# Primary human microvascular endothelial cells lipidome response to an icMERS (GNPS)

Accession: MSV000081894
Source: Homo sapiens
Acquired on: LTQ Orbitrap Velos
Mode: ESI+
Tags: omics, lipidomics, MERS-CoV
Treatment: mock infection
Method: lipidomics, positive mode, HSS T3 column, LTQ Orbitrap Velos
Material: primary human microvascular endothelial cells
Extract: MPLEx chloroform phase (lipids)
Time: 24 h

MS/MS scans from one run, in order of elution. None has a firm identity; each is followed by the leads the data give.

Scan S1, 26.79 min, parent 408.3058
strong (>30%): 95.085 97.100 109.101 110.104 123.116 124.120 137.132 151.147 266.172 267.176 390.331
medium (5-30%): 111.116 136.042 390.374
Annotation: Low-mass fragments fit 151.147 C11H19+, 137.132 C10H17+, 123.116 C9H15+, 111.116 C8H15+, 109.101 C8H13+, 97.100 C7H13+, 95.085 C7H11+.

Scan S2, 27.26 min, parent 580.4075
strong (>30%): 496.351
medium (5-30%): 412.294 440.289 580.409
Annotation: Not annotated.

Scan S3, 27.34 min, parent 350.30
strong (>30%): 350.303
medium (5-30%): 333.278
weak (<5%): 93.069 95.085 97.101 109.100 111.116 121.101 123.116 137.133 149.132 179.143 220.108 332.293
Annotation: Low-mass fragments fit 149.132 C11H17+, 123.116 C9H15+, 121.101 C9H13+, 111.116 C8H15+, 109.100 C8H13+, 97.101 C7H13+, 95.085 C7H11+, 93.069 C7H9+.

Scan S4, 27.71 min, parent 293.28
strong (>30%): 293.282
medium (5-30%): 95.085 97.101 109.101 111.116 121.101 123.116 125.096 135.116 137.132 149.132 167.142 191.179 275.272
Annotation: Not annotated.

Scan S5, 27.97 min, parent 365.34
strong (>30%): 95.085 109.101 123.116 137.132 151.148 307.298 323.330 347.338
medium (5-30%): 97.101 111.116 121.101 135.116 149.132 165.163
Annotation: Low-mass fragments fit 165.163 C12H21+, 151.148 C11H19+, 149.132 C11H17+, 137.132 C10H17+, 135.116 C10H15+, 123.116 C9H15+, 121.101 C9H13+, 111.116 C8H15+, 109.101 C8H13+, 97.101 C7H13+, 95.085 C7H11+.

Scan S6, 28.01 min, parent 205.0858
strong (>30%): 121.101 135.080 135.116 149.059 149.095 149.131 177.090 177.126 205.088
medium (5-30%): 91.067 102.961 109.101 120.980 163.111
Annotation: Low-mass fragments fit 135.080 C9H11O+.

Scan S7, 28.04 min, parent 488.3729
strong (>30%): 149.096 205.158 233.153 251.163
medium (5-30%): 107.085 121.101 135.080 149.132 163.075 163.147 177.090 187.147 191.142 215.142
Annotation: Low-mass fragments fit 163.147 C12H19+, 149.132 C11H17+, 149.096 C10H13O+, 135.080 C9H11O+, 121.101 C9H13+, 107.085 C8H11+.

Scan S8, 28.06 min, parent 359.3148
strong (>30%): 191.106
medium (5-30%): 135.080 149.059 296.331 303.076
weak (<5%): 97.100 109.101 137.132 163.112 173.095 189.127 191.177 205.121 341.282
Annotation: Low-mass fragments fit 135.080 C9H11O+.

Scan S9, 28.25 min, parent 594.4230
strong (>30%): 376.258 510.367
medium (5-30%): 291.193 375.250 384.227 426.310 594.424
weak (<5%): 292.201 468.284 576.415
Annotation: No annotation.

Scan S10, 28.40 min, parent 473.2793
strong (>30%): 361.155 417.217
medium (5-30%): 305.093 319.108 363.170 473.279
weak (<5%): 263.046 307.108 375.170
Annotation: No annotation.

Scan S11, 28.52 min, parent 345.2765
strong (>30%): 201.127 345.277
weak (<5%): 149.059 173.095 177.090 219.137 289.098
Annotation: Not annotated.

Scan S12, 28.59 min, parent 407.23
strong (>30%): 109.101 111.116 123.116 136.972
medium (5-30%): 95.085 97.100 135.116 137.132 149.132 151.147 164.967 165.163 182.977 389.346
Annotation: Low-mass fragments fit 165.163 C12H21+, 151.147 C11H19+, 149.132 C11H17+, 137.132 C10H17+, 135.116 C10H15+, 123.116 C9H15+, 111.116 C8H15+, 109.101 C8H13+, 97.100 C7H13+, 95.085 C7H11+.

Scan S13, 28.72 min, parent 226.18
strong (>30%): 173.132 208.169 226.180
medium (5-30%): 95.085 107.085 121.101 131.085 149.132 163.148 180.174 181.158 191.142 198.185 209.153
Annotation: Low-mass fragments fit 163.148 C12H19+, 149.132 C11H17+, 121.101 C9H13+, 107.085 C8H11+, 95.085 C7H11+.

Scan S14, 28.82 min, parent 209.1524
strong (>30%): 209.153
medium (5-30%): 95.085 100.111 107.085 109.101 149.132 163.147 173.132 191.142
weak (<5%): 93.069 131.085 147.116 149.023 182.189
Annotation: Low-mass fragments fit 163.147 C12H19+, 149.132 C11H17+, 147.116 C11H15+, 109.101 C8H13+, 107.085 C8H11+, 100.111 C6H14N+, 95.085 C7H11+, 93.069 C7H9+.

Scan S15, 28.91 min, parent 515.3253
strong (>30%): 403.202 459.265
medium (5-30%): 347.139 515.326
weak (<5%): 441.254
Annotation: Not annotated.
